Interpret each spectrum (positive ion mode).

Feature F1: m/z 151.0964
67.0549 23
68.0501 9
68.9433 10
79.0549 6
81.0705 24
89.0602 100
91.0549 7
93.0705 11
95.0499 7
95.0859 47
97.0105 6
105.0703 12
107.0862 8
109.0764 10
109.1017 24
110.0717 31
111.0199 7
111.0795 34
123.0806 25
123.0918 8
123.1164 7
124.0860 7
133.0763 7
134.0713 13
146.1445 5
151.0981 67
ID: Mass differences fit NH3 to 134.0713. By mass alone: 134.0713 C7H8N3+, 123.0918 C7H11N2+, 110.0717 C5H8N3+, 109.0764 C6H9N2+, 89.0602 C4H9O2+, 68.0501 C4H6N+. Retention 523 s.

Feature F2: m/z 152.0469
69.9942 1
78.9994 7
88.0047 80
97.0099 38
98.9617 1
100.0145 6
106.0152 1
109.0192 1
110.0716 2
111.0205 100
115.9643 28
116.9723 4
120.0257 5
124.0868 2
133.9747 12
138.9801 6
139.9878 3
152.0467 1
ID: Best ion formula, uncertain: C6H11KNO+. Another ion of the same compound would help confirm this. Much of the strong signal is not assigned to this ion. Retention 527 s.

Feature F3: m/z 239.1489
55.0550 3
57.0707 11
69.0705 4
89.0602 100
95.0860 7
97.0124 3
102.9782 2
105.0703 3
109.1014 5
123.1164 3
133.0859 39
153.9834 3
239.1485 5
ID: Likely pentaethylene glycol, OCCOCCOCCOCCOCCO (C10H22O6, [M+H]+). Class: Organooxygen compounds. Confidence 0.88. Retention 527 s.
Annotated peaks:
- 57.0707 = C4H9+ loss of C6H14O6
- 69.0705 = C5H9+ loss of C5H14O6
- 89.0602 = C4H9O2+ from *CCOCCO
- 95.0860 = C7H11+ loss of C3H12O6
- 109.1014 = C8H13+ loss of C2H10O6
- 133.0859 = C6H13O3+ from *CCOCCOCCO
- 239.1485 = C10H23O6+ (precursor)
Structure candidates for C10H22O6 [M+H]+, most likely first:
- 0.88 pentaethylene glycol, OCCOCCOCCOCCOCCO
- 0.12 not listed

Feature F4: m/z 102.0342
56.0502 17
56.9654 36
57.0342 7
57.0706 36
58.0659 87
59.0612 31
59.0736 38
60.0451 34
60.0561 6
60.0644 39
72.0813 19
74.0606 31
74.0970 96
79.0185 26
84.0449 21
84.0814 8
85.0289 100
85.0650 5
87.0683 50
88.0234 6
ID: Unknown. Retention 527 s.

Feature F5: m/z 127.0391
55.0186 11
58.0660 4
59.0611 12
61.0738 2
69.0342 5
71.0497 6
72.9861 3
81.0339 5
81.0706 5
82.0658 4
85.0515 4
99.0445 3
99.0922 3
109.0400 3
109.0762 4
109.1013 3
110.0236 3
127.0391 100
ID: Composition C6H7O3+; not identified further. Retention 527 s.

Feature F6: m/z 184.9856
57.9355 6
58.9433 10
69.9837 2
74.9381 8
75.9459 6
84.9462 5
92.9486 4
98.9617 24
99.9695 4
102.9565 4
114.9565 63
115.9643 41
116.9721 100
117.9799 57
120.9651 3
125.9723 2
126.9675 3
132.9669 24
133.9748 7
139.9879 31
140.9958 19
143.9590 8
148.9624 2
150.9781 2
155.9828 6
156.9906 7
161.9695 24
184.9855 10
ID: Likely inorganic or metal-containing ion. Confidence 0.80. Retention 528 s.

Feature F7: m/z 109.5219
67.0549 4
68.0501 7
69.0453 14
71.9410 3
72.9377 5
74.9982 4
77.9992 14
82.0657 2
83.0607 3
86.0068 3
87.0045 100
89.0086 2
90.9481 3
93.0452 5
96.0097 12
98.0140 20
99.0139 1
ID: No annotation. Retention 528 s.

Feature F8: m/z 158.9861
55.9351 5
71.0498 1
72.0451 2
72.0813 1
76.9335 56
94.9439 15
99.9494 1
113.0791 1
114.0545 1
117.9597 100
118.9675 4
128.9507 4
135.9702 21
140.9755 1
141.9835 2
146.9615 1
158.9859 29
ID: Likely inorganic or metal-containing ion. Confidence 0.80. Retention 530 s.

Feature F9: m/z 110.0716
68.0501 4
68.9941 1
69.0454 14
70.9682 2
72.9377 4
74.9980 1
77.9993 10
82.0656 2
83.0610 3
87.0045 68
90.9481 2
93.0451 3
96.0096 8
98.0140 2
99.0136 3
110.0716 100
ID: Likely formula C5H7N3 ([M+H]+, ion C5H8N3+). Retention 531 s.

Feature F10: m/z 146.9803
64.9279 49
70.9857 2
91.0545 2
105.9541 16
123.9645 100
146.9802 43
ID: Likely inorganic or metal-containing ion. Confidence 0.80. Retention 531 s.

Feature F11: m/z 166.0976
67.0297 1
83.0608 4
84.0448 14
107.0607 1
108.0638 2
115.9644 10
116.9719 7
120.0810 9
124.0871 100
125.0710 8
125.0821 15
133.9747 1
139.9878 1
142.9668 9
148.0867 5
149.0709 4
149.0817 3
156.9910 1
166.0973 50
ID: Likely formula C8H11N3O ([M+H]+, ion C8H12N3O+). Confidence 0.85. Retention 532 s.
Annotated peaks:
- 84.0448 = C4H6NO+ loss of C4H6N2
- 124.0871 = C6H10N3+ loss of C2H2O
- 125.0710 = C6H9N2O+ loss of C2H3N
- 148.0867 = C8H10N3+ loss of H2O
- 166.0973 = C8H12N3O+ (precursor)
Structure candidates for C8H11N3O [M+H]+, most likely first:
- 0.09 N-(2,5-dimethylpyrimidin-4-yl)acetamide, CC(=O)Nc1nc(C)ncc1C (in silico)
- 0.04 CC(=O)Nc1cnc(C)nc1C (in silico)
- 0.04 CC(=O)Nc1nc(C)cnc1C (in silico)
- 0.83 not listed

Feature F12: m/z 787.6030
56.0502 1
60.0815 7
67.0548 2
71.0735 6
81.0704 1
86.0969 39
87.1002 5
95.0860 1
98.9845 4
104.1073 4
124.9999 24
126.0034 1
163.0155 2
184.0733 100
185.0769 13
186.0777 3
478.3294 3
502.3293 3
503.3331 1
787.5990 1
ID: Best ion formula, uncertain: C44H85NO8P+. The selected precursor is its M+1 isotope peak. Confidence 0.84. Retention 533 s.

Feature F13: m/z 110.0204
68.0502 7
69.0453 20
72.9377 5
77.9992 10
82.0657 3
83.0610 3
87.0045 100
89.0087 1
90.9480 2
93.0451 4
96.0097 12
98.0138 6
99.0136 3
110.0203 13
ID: Unassigned. Retention 533 s.

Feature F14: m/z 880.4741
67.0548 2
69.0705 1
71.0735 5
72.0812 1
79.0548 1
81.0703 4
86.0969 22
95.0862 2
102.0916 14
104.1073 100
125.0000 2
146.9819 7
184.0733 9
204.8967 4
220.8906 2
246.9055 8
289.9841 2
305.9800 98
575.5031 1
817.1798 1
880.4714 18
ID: By mass alone: 104.1073 C5H14NO+, 102.0916 C5H12NO+, 86.0969 C5H12N+. Retention 535 s.

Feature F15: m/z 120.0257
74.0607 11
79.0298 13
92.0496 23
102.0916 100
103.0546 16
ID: Unknown. Retention 536 s.

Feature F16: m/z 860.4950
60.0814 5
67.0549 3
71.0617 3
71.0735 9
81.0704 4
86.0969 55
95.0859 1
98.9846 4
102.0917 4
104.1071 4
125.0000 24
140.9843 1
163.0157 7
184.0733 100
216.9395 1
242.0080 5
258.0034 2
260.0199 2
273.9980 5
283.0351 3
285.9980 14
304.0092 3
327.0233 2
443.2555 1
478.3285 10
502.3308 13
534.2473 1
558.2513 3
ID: By mass alone: 86.0969 C5H12N+, 60.0814 C3H10N+. Retention 536 s.

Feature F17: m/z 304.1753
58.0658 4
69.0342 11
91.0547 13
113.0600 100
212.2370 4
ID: Likely C=C(C)C(=O)OCCOCCOCCOC(=O)C(=C)C (C14H22O6, [M+NH4]+). Class: Carboxylic acids and derivatives. Confidence 0.75. Retention 537 s.
Annotated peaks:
- 69.0342 = C4H5O+ from *C(=O)C(=C)C
- 91.0547 = C7H7+
- 113.0600 = C6H9O2+ from *CCOC(=O)C(=C)C
Structure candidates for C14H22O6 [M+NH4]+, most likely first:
- 0.75 C=C(C)C(=O)OCCOCCOCCOC(=O)C(=C)C
- 0.25 not listed

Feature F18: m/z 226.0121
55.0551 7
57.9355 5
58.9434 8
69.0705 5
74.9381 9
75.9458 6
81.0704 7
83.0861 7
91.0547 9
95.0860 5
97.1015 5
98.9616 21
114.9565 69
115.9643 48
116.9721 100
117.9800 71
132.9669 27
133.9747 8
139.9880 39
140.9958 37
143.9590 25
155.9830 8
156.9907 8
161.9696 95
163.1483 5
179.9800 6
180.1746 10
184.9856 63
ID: Likely inorganic or metal-containing ion. Confidence 0.80. Retention 539 s.

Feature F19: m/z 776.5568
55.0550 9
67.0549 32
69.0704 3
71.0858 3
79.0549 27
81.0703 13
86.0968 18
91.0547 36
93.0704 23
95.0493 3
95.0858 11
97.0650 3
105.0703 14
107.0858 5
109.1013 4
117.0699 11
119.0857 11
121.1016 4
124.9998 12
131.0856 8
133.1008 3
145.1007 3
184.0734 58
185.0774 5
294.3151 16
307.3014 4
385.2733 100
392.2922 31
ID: Best ion formula, uncertain: C45H79NO7P+. Class: Glycerophospholipids. Confidence 0.85. Retention 540 s.
Annotated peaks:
- 55.0550 = C4H7+
- 67.0549 = C5H7+
- 79.0549 = C6H7+
- 81.0703 = C6H9+
- 86.0968 = C5H12N+
- 91.0547 = C7H7+
- 93.0704 = C7H9+
- 95.0858 = C7H11+
- 105.0703 = C8H9+
- 107.0858 = C8H11+
- 109.1013 = C8H13+
- 117.0699 = C9H9+
- 119.0857 = C9H11+
- 124.9998 = C2H6O4P+
- 131.0856 = C10H11+
- 184.0734 = C5H15NO4P+
- 294.3151 = C20H40N+
- 392.2922 = C20H43NO4P+

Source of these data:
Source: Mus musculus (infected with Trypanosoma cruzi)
Mass spectrometer: Q Exactive
Run details: latitude and longitude as deposited: 35.19 N, 97.44 W; extract: methanol (100%); treatment: vehicle; health: acute Chagas disease; method: polar C18, positive mode, Q Exactive; material: blood plasma
Project: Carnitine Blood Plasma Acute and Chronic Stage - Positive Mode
